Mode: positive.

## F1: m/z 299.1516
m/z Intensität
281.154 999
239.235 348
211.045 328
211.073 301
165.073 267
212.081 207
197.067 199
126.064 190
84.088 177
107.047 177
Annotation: No annotation. Elutes at 3.6 min.

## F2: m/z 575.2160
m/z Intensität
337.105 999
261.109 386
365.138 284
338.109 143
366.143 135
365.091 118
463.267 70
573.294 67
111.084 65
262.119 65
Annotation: Tentative formulas, best first: C26H41O10P2+ (score 0.11, explains 78%). Elutes at 4.6 min.

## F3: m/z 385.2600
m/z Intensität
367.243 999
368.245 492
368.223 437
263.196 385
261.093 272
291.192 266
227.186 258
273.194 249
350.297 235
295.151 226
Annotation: Not annotated. Elutes at 5.0 min.

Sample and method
Species: Homo sapiens
Acquired on: maXis
Sample metadata: extract: 80% methanol; clinical group: deceased; treatment: decomposition of donor body outdoors; material: skin swab; method: reverse phase C18, positive ESI, maXis II
Data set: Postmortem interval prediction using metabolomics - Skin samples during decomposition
